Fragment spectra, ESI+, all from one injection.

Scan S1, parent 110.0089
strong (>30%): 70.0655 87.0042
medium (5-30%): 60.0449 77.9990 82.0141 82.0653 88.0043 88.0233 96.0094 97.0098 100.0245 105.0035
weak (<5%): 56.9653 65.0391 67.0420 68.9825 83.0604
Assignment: Likely magnesium adduct ion: MgC3H4NO2+. Estimated probability 0.94. RT = 4.7 min

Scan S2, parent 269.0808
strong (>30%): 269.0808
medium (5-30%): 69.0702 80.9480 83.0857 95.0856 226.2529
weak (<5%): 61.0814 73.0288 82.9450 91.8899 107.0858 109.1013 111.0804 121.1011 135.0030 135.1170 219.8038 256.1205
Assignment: Best ion formula, uncertain: C16H13O4+. Another ion of the same compound would help confirm this. RT = 4.7 min

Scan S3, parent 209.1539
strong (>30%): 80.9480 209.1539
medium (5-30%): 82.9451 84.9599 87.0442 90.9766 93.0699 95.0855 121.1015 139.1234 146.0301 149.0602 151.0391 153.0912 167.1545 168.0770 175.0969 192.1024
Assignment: The ion is C13H21O2+. This scan alone may not settle the call. Much of the strong signal is not assigned to this ion. RT = 4.7 min

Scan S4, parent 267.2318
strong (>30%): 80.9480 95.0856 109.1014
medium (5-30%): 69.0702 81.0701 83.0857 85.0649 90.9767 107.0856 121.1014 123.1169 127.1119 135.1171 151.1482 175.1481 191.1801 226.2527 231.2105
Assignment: Likely formula C17H30O2 ([M+H]+, ion C17H31O2+). Estimated probability 0.82. RT = 4.7 min.
Candidates for C17H30O2 [M+H]+, with the chance of each: CC1(O)CC2C(C)(CCC3C(C)(C)CCCC32C)O1: 0.06; CC(=O)CCCC(C)C1CCC2C(O)CCCC12C: 0.04; CC1(C)CCCC2(C)C1C(O)CC1(C)OCCCC12: 0.04; other: 0.86
Peak formulas, by exact mass: 69.0702 = C5H9+; 81.0701 = C6H9+; 83.0857 = C6H11+; 85.0649 = C5H9O+; 95.0856 = C7H11+; 107.0856 = C8H11+; 109.1014 = C8H13+; 121.1014 = C9H13+; 123.1169 = C9H15+; 127.1119 = C8H15O+; 135.1171 = C10H15+; 151.1482 = C11H19+; 191.1801 = C14H23+; 231.2105 = C17H27+

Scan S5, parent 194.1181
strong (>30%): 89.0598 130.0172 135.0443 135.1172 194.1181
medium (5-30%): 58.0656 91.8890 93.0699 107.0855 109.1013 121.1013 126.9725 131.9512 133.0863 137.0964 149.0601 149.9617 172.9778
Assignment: Best ion formula, uncertain: C11H16NO2+. This scan alone may not settle the call. Estimated probability 0.84. RT = 4.8 min.
Peak formulas, by exact mass: 58.0656 = C3H8N+; 93.0699 = C7H9+; 107.0855 = C8H11+; 109.1013 = C8H13+; 121.1013 = C9H13+; 135.0443 = C8H7O2+; 135.1172 = C10H15+; 137.0964 = C9H13O+; 149.0601 = C9H9O2+; 194.1181 = C11H16NO2+ (precursor)

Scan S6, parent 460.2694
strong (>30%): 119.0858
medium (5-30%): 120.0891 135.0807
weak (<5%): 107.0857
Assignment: Best ion formula, uncertain: C26H38NO6+. This scan alone may not settle the call. Estimated probability 0.70. RT = 4.8 min.
Peak formulas, by exact mass: 107.0857 = C8H11+; 119.0858 = C9H11+; 135.0807 = C9H11O+

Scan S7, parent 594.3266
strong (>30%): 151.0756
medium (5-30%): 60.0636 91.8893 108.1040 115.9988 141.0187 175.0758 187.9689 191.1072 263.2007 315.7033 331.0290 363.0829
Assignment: Likely formula C31H44O10 ([M+NH4]+, ion C31H48NO10+). This scan alone may not settle the call. Estimated probability 0.88. RT = 4.8 min.
Peak formulas, by exact mass: 141.0187 = C6H5O4+; 151.0756 = C9H11O2+; 175.0758 = C11H11O2+; 191.1072 = C12H15O2+; 263.2007 = C17H27O2+

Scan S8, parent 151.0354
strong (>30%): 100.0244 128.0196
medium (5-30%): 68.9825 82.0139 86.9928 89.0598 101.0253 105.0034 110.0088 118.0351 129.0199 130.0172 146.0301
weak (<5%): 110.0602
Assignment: Likely magnesium adduct ion: MgC5H7N2O2+. Estimated probability 0.79. RT = 4.8 min

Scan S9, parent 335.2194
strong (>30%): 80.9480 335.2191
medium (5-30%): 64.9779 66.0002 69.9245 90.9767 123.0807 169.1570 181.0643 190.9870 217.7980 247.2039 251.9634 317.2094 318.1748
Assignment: The ion is C18H32NaO4+. This scan alone may not settle the call. RT = 4.8 min

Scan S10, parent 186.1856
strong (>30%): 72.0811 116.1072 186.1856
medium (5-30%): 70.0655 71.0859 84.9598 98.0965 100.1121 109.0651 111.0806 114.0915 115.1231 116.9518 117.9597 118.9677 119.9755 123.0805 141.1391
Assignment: Likely formula C11H23NO ([M+H]+, ion C11H24NO+). Estimated probability 0.85. RT = 4.8 min.
Candidates for C11H23NO [M+H]+, with the chance of each: CCC(C)CNC(=O)C(C)C(C)C (in silico): 0.07; 2,3-dimethyl-N-(3-methylbutyl)butanamide, CC(C)CCNC(=O)C(C)C(C)C: 0.04; other: 0.89
Peak formulas, by exact mass: 70.0655 = C4H8N+; 71.0859 = C5H11+; 72.0811 = C4H10N+; 98.0965 = C6H12N+; 100.1121 = C6H14N+; 114.0915 = C6H12NO+; 116.1072 = C6H14NO+; 186.1856 = C11H24NO+ (precursor)

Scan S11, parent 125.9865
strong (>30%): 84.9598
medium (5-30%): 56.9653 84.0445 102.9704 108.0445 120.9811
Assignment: Likely calcium adduct ion: CaC3H4NO2+. Estimated probability 0.65. RT = 4.9 min

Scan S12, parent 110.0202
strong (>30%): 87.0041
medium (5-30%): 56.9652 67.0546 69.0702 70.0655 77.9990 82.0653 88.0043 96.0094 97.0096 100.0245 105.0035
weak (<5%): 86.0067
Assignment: Likely magnesium adduct ion: MgC2H4N3O+. Estimated probability 0.91. RT = 4.9 min

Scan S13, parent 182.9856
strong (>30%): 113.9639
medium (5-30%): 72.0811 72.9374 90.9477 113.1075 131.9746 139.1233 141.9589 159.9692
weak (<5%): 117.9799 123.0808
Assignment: Likely inorganic or metal-containing ion. Estimated probability 0.80. RT = 5.0 min

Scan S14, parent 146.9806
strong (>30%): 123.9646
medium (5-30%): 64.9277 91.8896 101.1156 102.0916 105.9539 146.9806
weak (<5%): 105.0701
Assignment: Likely inorganic or metal-containing ion. Estimated probability 0.80. RT = 5.0 min

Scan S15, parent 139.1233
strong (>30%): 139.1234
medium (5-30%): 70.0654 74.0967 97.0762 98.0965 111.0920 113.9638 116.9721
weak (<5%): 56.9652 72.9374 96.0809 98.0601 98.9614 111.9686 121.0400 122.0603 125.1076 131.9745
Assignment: Best ion formula, uncertain: C8H15N2+. The call may need more than this one scan. Estimated probability 0.73. RT = 5.0 min.
Peak formulas, by exact mass: 70.0654 = C4H8N+; 74.0967 = C4H12N+; 96.0809 = C6H10N+; 97.0762 = C5H9N2+; 98.0965 = C6H12N+; 111.0920 = C6H11N2+; 125.1076 = C7H13N2+; 139.1234 = C8H15N2+ (precursor)

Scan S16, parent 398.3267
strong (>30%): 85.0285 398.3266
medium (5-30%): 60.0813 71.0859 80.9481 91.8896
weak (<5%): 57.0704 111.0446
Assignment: Probably CAR 16:1, C23H44NO4, as [M]+. Estimated probability 0.82. RT = 5.0 min.
Peak formulas, by exact mass: 57.0704 = C4H9+; 60.0813 = C3H10N+; 71.0859 = C5H11+; 85.0285 = C4H5O2+; 111.0446 = C6H7O2+; 398.3266 = C23H44NO4+ (precursor)

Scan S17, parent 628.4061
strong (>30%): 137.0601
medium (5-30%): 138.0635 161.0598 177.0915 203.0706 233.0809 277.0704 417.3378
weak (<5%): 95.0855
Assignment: Best ion formula, uncertain: C33H58NO10+. Estimated probability 0.69. RT = 5.0 min.
Peak formulas, by exact mass: 95.0855 = C7H11+; 137.0601 = C8H9O2+; 161.0598 = C10H9O2+; 177.0915 = C11H13O2+; 203.0706 = C12H11O3+; 233.0809 = C13H13O4+; 277.0704 = C14H13O6+; 417.3378 = C27H45O3+

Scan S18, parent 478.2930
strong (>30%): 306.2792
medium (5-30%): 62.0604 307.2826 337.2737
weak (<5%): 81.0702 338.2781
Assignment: Tentatively GP-NAE 18:2, CCCCCC=CCC=CCCCCCCCC(=O)NCCOP(=O)(O)OCC(O)CO or a related isomer (C23H44NO7P, [M+H]+). Likely class: Glycerophospholipids. Estimated probability 0.55. RT = 5.0 min.
Candidates for C23H44NO7P [M+H]+, with the chance of each: GP-NAE 18:2, CCCCCC=CCC=CCCCCCCCC(=O)NCCOP(=O)(O)OCC(O)CO: 0.55; other: 0.45
Peak formulas, by exact mass: 62.0604 = C2H8NO+; 81.0702 = C6H9+; 306.2792 = C20H36NO+; 337.2737 = C21H37O3+

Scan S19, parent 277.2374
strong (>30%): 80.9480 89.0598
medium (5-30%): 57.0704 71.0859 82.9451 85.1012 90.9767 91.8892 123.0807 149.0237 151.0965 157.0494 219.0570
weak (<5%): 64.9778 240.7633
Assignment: The ion is C15H33O4+. Much of the strong signal is not assigned to this ion. RT = 5.0 min

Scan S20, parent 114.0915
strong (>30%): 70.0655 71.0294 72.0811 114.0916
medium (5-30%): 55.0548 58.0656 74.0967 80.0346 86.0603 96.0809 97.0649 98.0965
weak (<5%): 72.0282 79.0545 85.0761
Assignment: Likely formula C6H11NO ([M+H]+, ion C6H12NO+). Estimated probability 0.88. RT = 5.1 min.
Candidates for C6H11NO [M+H]+, with the chance of each: 3-iminohexan-2-one, CCCC(=N)C(C)=O: 0.08; 2-Acetylpyrrolidine, CC(=O)C1CCCN1: 0.05; 5-iminohexan-2-one, CC(=N)CCC(C)=O: 0.03; other: 0.84
Peak formulas, by exact mass: 55.0548 = C4H7+; 58.0656 = C3H8N+; 70.0655 = C4H8N+; 72.0811 = C4H10N+; 79.0545 = C6H7+; 86.0603 = C4H8NO+; 96.0809 = C6H10N+; 97.0649 = C6H9O+; 114.0916 = C6H12NO+ (precursor)

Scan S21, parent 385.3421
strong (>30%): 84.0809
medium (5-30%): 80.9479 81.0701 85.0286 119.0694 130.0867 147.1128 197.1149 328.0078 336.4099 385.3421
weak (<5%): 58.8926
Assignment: Likely formula C22H44N2O3 ([M+H]+, ion C22H45N2O3+). Likely class: Carboxylic acids and derivatives. Estimated probability 0.93. RT = 5.1 min.
Candidates for C22H44N2O3 [M+H]+, with the chance of each: 2-amino-6-(hexadecanoylamino)hexanoic acid, CCCCCCCCCCCCCCCC(=O)NCCCCC(N)C(=O)O: 0.18; Lys-C16:0, CCCCCCCCCCCCCCCC(=O)NC(CCCCN)C(=O)O: 0.12; other: 0.70
Peak formulas, by exact mass: 81.0701 = C6H9+; 84.0809 = C5H10N+; 85.0286 = C4H5O2+; 130.0867 = C6H12NO2+; 147.1128 = C6H15N2O2+; 385.3421 = C22H45N2O3+ (precursor)

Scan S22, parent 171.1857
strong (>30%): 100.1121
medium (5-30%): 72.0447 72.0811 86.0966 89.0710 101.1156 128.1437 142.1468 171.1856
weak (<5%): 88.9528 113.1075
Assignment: Likely formula C10H22N2 ([M+H]+, ion C10H23N2+). Estimated probability 0.88. RT = 5.1 min.
Candidates for C10H22N2 [M+H]+, with the chance of each: N,N,N',N'-tetraethylethene-1,2-diamine, CCN(C=CN(CC)CC)CC: 0.17; other: 0.83
Peak formulas, by exact mass: 72.0811 = C4H10N+; 86.0966 = C5H12N+; 100.1121 = C6H14N+; 113.1075 = C6H13N2+; 128.1437 = C8H18N+; 171.1856 = C10H23N2+ (precursor)

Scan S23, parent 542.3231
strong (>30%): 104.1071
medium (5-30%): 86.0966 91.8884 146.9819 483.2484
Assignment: Likely formula C26H50NO7P ([M+Na]+, ion C26H50NNaO7P+). Likely class: Glycerophospholipids. Estimated probability 0.95. RT = 5.1 min.
Peak formulas, by exact mass: 86.0966 = C5H12N+; 104.1071 = C5H14NO+; 146.9819 = C2H5NaO4P+; 483.2484 = C23H41NaO7P+

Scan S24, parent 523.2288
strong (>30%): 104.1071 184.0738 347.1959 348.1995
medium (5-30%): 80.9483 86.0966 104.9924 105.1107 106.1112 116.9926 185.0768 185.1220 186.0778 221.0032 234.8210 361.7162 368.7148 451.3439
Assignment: Losses from the precursor: C6H8O6 to 347.1959. Small ions: 104.1071 C5H14NO+, 86.0966 C5H12N+. Often a marker: 104.1071 (choline); isomers are possible. No formula scored well. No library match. RT = 5.1 min

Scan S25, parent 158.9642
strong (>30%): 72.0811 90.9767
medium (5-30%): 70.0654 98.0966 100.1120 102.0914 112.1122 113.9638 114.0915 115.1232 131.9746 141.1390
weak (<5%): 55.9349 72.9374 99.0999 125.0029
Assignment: No formula scored well. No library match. RT = 5.1 min

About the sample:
Source: Mus musculus
MS platform: Q Exactive
Treatment: mono-colonized with Lactobacillus reuteri
Material: feces
Dataset: Mono-Colonized GF Reporter Mice
MassIVE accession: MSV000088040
